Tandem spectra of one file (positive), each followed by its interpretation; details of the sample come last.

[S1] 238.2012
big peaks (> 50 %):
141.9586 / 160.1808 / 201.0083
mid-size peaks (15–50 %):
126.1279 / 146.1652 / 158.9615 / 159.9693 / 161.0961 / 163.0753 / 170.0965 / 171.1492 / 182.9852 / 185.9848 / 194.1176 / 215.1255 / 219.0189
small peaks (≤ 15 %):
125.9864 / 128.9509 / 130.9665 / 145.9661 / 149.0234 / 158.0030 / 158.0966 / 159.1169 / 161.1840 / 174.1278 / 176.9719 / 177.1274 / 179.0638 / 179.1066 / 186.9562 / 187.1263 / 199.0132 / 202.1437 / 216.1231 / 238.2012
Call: Small ions: 146.1652 C7H20N3+. Formula: undetermined. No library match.

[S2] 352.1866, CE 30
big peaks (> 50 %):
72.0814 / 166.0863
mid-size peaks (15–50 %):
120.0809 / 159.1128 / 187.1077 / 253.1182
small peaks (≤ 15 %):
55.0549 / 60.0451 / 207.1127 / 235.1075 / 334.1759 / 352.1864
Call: Likely Val-Ser-Phe, CC(C)C(N)C(=O)NC(CO)C(=O)NC(Cc1ccccc1)C(=O)O or a close isomer (C17H25N3O5, [M+H]+). Class: Polypeptides.
Chance of each structure for C17H25N3O5 [M+H]+: Val-Ser-Phe, CC(C)C(N)C(=O)NC(CO)C(=O)NC(Cc1ccccc1)C(=O)O 74%; something else 26%
Annotated peaks: 55.0549 C4H7+; 60.0451 C2H6NO+; 72.0814 C4H10N+; 120.0809 C8H10N+; 159.1128 C7H15N2O2+ (loss of C10H11NO3); 166.0863 C9H12NO2+ (loss of C8H14N2O3); 187.1077 C8H15N2O3+ (loss of C9H11NO2); 207.1127 C11H15N2O2+ (loss of C6H11NO3); 235.1075 C12H15N2O3+ (loss of C5H11NO2); 253.1182 C12H17N2O4+ (loss of C5H9NO); 352.1864 C17H26N3O5+ precursor

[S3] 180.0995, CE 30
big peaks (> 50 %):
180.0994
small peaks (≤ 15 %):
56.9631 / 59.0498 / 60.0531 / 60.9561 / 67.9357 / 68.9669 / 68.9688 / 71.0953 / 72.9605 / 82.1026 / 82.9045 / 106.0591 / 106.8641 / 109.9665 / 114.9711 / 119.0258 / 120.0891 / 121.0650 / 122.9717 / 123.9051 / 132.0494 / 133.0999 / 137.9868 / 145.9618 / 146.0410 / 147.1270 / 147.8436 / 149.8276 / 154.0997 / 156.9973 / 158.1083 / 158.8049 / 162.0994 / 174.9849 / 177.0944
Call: The ion is C8H15NNaO2+. This ion alone may not settle the call.

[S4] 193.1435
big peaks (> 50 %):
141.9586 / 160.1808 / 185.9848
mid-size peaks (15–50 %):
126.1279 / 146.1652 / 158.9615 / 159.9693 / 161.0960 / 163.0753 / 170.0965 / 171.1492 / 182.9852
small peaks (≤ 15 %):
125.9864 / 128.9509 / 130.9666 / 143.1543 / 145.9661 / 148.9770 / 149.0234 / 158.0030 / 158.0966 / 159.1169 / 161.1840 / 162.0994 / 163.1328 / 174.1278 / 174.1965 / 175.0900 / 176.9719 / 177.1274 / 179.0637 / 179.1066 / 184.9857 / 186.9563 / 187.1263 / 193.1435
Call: Small ions: 126.1279 C8H16N+. Formula: undetermined. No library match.

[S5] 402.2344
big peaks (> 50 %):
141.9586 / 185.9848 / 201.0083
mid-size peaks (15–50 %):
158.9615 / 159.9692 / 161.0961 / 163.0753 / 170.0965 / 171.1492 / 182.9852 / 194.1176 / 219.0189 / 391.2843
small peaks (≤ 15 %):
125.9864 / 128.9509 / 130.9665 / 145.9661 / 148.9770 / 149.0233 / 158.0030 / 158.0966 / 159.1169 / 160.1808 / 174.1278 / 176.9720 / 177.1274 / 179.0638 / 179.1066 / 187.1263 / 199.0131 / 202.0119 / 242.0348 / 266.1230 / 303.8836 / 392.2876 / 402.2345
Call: Small ions: 174.1278 C12H16N+, 170.0965 C12H12N+, 160.1808 C8H22N3+, 159.1169 C12H15+, 158.0966 C11H12N+, 149.0233 C8H5O3+. Formula: undetermined. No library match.

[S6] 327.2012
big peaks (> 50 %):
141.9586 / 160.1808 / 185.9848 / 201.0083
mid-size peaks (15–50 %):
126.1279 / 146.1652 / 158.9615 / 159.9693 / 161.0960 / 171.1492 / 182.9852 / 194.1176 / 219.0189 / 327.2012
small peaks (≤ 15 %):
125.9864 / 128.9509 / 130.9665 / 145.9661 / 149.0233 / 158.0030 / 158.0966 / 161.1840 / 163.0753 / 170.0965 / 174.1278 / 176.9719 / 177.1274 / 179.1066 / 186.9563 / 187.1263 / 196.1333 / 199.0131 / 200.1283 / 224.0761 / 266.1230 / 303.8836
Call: The ion is C14H31O8+. This scan alone may not settle the call. Much of the strong signal is not assigned to this ion.

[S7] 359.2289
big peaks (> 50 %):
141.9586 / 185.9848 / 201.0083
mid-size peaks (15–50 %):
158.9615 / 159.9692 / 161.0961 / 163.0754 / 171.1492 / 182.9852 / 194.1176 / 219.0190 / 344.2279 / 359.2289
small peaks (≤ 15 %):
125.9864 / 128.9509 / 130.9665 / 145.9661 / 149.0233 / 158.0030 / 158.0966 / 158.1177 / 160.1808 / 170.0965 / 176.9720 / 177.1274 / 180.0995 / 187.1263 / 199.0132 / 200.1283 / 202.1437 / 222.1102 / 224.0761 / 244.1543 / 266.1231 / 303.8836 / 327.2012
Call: The ion is C16H31N4O5+. This scan alone may not settle the call. Much of the strong signal is not assigned to this ion.

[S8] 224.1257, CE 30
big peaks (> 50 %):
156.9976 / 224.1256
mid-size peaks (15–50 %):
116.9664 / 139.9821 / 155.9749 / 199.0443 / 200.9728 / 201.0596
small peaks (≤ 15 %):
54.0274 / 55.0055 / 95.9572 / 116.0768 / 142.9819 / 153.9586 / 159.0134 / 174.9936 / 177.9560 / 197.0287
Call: The ion is C10H19NNaO3+. This ion alone may not settle the call. Much of the strong signal is not assigned to this ion.

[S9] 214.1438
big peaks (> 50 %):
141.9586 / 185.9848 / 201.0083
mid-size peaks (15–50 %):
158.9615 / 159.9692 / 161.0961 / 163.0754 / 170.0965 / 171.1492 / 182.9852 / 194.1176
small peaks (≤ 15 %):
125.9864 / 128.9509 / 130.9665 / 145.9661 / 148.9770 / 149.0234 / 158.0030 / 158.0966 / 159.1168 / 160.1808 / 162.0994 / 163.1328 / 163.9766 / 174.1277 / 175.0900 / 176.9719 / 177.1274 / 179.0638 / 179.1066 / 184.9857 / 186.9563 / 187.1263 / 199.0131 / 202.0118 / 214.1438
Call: Tentative composition C11H20NO3+. Much of the strong signal is not assigned to this ion.

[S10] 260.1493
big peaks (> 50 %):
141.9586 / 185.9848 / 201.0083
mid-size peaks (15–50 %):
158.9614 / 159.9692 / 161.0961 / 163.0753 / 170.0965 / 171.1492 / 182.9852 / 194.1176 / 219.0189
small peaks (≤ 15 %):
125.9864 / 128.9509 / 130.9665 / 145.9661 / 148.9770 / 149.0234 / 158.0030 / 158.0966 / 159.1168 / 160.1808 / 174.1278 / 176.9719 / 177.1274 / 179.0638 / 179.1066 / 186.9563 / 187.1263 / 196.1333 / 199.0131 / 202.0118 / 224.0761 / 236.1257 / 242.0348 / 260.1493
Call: Tentative composition C12H22NO5+. Much of the strong signal is not assigned to this ion.

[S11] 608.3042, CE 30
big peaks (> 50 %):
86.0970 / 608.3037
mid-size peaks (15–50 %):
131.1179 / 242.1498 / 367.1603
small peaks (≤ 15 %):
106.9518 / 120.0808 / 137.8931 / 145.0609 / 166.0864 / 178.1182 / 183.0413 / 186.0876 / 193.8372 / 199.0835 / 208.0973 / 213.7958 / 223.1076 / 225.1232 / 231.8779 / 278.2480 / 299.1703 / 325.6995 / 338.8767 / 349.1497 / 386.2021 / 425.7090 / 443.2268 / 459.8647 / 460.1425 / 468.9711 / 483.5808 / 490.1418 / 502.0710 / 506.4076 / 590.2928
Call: Small ions: 145.0609 C5H9N2O3+, 131.1179 C6H15N2O+, 120.0808 C8H10N+, 86.0970 C5H12N+. Often a marker: 120.0808 (phenylalanine immonium), 86.0970 (leucine or isoleucine immonium); isomers are possible. Formula candidates: C27H42N7O9+ 0.13. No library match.

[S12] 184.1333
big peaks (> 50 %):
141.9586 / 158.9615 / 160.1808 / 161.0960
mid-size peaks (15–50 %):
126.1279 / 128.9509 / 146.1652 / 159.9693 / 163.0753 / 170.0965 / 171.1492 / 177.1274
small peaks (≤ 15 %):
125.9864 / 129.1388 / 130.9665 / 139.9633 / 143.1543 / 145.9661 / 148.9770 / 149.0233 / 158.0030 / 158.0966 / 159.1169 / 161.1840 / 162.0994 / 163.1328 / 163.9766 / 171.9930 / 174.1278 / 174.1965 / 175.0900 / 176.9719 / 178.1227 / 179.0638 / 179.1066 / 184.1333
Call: The ion is C10H18NO2+. This scan alone may not settle the call. Much of the strong signal is not assigned to this ion.

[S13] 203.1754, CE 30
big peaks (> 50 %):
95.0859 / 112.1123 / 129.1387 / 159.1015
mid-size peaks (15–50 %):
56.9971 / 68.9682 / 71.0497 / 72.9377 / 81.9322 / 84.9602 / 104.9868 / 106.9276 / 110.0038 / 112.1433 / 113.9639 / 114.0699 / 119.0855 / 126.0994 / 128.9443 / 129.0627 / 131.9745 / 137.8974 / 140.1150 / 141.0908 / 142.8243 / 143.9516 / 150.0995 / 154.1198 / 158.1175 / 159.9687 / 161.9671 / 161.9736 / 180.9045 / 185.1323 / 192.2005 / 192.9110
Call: Mass differences fit C2H7N to 158.1175, C3H9NO2 to 112.1123. Small ions: 129.1387 C7H17N2+, 112.1123 C7H14N+, 71.0497 C4H7O+. Formula: undetermined. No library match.

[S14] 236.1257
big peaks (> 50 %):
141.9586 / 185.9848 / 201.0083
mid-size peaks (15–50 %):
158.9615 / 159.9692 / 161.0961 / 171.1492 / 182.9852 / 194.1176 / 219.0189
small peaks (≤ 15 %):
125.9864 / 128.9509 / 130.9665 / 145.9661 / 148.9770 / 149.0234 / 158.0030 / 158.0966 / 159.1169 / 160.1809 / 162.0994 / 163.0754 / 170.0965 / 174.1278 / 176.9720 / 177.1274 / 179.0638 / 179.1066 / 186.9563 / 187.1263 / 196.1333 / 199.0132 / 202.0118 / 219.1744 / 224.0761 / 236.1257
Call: Formula: undetermined. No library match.

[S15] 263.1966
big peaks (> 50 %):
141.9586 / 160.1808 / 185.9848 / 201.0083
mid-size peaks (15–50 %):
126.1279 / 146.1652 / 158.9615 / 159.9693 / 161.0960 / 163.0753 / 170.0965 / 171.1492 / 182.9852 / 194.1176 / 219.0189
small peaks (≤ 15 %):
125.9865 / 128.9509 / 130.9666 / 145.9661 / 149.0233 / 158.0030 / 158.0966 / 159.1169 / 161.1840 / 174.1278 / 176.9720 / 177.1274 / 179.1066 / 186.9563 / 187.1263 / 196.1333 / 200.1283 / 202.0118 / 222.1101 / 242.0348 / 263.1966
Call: Small ions: 146.1652 C7H20N3+, 126.1279 C8H16N+. Formula: undetermined. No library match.

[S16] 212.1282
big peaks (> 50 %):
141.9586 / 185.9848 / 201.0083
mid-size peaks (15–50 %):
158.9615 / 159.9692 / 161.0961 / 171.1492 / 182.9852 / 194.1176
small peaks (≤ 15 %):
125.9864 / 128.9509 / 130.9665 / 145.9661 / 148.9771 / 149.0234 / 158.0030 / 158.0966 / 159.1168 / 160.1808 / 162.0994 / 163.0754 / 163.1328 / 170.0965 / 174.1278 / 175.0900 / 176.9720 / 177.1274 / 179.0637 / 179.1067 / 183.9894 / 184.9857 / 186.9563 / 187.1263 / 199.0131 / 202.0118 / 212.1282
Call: The ion is C11H18NO3+. This scan alone may not settle the call. Much of the strong signal is not assigned to this ion.
